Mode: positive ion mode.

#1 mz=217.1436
INTENSE: 125.0961 [C8H13O+] / 97.1012 [C7H13+] / 203.1277 [C10H19O4+] / 107.0856 [C8H11+]
MODERATE: 135.0804 [C9H11O+] / 153.0910 [C9H13O2+] / 83.0857 [C6H11+] / 93.0699 [C7H9+] / 157.1223 [C9H17O2+ (piece *CCCCCCCC(=O)OC)] / 139.1118 [C9H15O+] / 81.0700 [C6H9+] / 121.1012 [C9H13+] / 79.0544 [C6H7+]
FAINT: 171.1016 [C9H15O3+] / 217.1433 [precursor] / 111.0806
ID: Likely Dimethyl azelate, COC(=O)CCCCCCCC(=O)OC (C11H20O4, [M+H]+). Retention 9.0 min.
Structure candidates for C11H20O4 [M+H]+, most likely first: Dimethyl azelate, COC(=O)CCCCCCCC(=O)OC, p=71%; 10-Methoxy-10-oxodecanoic acid, COC(=O)CCCCCCCCC(=O)O, p=4%; none of these, p=25%

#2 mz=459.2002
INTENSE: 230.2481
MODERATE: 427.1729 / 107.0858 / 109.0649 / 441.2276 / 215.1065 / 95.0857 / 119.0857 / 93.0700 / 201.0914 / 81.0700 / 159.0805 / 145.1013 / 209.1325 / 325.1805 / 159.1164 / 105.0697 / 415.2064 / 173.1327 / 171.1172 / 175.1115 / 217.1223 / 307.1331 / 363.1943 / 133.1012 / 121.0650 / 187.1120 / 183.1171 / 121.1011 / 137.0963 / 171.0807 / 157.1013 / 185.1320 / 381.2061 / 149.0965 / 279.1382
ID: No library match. No confident formula. Mass differences fit CH4O to 427.1729. By mass alone: 173.1327 C13H17+, 171.1172 C13H15+, 159.1164 C12H15+, 157.1013 C12H13+, 149.0965 C10H13O+, 145.1013 C11H13+, 137.0963 C9H13O+, 133.1012 C10H13+, 121.1011 C9H13+, 121.0650 C8H9O+, 119.0857 C9H11+, 109.0649 C7H9O+, 107.0858 C8H11+, 105.0697 C8H9+, 95.0857 C7H11+, 93.0700 C7H9+, 81.0700 C6H9+. Retention 9.3 min.

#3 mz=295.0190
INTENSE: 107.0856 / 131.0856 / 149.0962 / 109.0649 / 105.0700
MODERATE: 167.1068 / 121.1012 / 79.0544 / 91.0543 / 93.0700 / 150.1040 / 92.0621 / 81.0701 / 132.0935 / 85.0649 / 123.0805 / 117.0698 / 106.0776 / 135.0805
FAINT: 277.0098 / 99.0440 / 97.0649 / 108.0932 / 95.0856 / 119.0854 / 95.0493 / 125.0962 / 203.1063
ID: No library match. No confident formula. By mass alone: 93.0700 C7H9+, 91.0543 C7H7+, 85.0649 C5H9O+, 81.0701 C6H9+, 79.0544 C6H7+. Retention 8.8 min.

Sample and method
Source given for the study: environmental samples
Instrument: Q Exactive
Run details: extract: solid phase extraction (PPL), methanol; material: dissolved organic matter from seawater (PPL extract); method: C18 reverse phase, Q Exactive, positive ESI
Project: Lab ETNP 2017 and 2018
Keywords: DOM, marine metabolomes
